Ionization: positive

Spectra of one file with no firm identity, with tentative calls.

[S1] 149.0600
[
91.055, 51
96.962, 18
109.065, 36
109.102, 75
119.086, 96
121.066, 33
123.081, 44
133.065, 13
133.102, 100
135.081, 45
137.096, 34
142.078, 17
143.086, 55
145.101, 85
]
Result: Best ion formula, uncertain: C9H9O2+. Some main peaks are unassigned, so the spectrum may be mixed.

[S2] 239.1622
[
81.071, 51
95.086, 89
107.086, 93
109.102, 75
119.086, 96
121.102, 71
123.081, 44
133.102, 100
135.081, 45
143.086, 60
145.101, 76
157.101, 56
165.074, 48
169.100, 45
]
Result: Unassigned.

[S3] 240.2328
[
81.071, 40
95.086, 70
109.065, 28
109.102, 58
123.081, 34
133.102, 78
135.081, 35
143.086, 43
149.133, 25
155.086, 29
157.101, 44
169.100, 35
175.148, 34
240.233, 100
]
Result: Assigned ions: 109.102 C8H13+, 95.086 C7H11+. Best ion formula, uncertain: C15H30NO+. Some main peaks are unassigned, so the spectrum may be mixed.

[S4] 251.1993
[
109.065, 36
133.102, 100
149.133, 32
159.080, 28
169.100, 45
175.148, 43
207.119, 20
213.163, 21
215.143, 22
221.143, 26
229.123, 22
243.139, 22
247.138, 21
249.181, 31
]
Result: Small ions: 149.133 C11H17+.

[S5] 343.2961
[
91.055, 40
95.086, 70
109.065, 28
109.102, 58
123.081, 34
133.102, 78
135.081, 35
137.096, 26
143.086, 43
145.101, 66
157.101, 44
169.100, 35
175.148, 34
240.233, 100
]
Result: Best ion formula, uncertain: C19H39N2O3+.

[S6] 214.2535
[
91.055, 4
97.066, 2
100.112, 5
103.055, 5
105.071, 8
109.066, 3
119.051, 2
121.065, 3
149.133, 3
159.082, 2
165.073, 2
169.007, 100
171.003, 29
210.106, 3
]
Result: The ion is C14H32N+. Some main peaks are unassigned, so the spectrum may be mixed.

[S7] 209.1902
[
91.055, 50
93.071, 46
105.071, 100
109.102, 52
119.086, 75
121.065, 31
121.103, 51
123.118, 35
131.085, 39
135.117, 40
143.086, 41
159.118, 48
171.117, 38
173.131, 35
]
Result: Fragments: 135.117 C10H15+, 121.103 C9H13+, 109.102 C8H13+, 105.071 C8H9+, 93.071 C7H9+, 91.055 C7H7+. The ion is C14H25O+. Some main peaks are unassigned, so the spectrum may be mixed.

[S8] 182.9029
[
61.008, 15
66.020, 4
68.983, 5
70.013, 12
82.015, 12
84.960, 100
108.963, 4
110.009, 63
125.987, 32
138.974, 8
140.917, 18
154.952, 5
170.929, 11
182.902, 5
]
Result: Likely inorganic or metal-containing ion.

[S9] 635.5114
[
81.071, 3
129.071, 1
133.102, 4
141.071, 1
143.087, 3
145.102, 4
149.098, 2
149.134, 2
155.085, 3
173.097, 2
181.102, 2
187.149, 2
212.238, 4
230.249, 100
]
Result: Formula candidates: C36H67N4O5+ 0.09; C34H72N2O6P+ 0.08.

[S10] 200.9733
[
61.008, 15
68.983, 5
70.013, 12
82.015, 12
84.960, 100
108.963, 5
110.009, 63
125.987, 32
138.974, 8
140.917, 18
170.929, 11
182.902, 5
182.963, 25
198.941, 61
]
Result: Likely inorganic or metal-containing ion.

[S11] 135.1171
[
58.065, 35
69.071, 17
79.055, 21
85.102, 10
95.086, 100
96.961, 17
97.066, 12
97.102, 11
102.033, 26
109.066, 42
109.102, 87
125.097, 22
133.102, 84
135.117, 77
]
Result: The ion is C10H15+.

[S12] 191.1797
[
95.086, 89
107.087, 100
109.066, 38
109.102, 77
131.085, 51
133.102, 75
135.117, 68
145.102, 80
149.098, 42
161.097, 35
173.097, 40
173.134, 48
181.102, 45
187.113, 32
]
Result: Best ion formula, uncertain: C14H23+. Some main peaks are unassigned, so the spectrum may be mixed.

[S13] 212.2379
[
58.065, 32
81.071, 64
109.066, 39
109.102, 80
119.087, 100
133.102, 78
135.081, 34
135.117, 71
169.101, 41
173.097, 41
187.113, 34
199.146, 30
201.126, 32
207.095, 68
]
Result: Best ion formula, uncertain: C14H30N+. Some main peaks are unassigned, so the spectrum may be mixed.

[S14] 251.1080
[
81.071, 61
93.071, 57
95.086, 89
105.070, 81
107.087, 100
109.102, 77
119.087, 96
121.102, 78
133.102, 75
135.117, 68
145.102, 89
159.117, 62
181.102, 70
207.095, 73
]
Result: Small ions: 145.102 C11H13+, 119.087 C9H11+, 109.102 C8H13+, 105.070 C8H9+, 95.086 C7H11+.

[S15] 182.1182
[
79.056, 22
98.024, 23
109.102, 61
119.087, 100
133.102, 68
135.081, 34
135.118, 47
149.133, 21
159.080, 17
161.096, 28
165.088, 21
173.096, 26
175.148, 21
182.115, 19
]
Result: The ion is C10H16NO2+.

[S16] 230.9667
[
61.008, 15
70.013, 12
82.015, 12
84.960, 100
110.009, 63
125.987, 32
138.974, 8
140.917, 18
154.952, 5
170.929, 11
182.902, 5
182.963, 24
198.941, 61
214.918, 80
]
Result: Likely inorganic or metal-containing ion.

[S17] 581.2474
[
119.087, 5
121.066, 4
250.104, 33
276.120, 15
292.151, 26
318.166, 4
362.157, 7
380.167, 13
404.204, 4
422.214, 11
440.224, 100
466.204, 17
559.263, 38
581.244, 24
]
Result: Best ion formula, uncertain: C32H35F2N2O6+.
Structure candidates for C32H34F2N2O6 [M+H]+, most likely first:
  CC(C)c1c(C(=O)Nc2ccc(F)cc2)c(-c2ccccc2)c(-c2ccc(F)cc2)n1CC(O)C(O)C(O)C(O)CO: 31%
  not listed: 69%

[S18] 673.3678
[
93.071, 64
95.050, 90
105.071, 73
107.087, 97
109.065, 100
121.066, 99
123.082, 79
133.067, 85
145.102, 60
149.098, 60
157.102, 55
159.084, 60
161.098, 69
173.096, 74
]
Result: Small ions: 121.066 C8H9O+, 107.087 C8H11+, 105.071 C8H9+, 95.050 C6H7O+, 93.071 C7H9+.

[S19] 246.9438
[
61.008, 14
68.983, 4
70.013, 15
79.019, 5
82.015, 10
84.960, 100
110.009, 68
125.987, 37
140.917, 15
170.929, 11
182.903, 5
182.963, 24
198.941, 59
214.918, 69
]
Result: Likely inorganic or metal-containing ion.

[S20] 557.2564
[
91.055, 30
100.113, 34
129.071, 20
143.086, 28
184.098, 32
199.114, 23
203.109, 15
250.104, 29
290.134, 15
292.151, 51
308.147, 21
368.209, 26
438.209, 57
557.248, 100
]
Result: Small ions: 143.086 C11H11+, 129.071 C10H9+, 100.113 C6H14N+, 91.055 C7H7+. Possible markers: 91.055 (benzyl or tropylium).

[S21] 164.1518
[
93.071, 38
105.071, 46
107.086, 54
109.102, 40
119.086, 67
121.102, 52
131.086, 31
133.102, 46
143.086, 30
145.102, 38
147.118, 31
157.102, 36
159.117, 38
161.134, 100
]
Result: No confident match or formula.

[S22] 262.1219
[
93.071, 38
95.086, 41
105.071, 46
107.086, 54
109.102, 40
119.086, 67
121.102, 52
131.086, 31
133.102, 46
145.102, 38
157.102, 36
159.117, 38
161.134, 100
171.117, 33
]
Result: Precursor loses C2H8NO4P to 121.102. Small ions: 133.102 C10H13+, 121.102 C9H13+, 119.086 C9H11+, 107.086 C8H11+, 105.071 C8H9+.

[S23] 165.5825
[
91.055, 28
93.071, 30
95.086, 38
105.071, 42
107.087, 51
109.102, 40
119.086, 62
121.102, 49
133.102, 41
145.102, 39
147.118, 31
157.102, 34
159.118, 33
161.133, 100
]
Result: Unassigned.

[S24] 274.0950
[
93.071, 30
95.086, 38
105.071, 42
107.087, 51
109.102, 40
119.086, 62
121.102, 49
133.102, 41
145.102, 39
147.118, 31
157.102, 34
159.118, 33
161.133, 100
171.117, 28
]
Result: Small ions: 121.102 C9H13+, 119.086 C9H11+, 109.102 C8H13+, 107.087 C8H11+, 105.071 C8H9+.

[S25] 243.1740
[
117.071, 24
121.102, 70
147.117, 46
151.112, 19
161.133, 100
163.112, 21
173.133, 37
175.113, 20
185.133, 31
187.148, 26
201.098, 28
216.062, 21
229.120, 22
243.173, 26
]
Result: Best ion formula, uncertain: C17H23O+.

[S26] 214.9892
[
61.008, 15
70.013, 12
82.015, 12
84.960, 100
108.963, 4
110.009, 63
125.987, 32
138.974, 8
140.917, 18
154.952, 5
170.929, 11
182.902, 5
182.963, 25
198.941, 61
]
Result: Likely inorganic or metal-containing ion.

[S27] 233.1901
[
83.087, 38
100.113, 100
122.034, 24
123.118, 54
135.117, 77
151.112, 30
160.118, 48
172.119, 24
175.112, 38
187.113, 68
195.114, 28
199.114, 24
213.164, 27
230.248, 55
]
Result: Best ion formula, uncertain: C16H25O+. Some main peaks are unassigned, so the spectrum may be mixed.

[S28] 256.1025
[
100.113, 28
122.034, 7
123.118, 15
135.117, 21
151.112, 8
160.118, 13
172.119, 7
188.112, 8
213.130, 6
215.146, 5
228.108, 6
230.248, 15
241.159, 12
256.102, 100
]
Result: Precursor loses CO to 228.108. Small ions: 123.118 C9H15+, 100.113 C6H14N+.

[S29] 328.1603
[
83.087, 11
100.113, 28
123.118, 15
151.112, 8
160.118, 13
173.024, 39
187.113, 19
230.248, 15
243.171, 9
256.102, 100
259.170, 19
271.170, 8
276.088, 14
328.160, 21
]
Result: Small ions: 123.118 C9H15+, 100.113 C6H14N+.
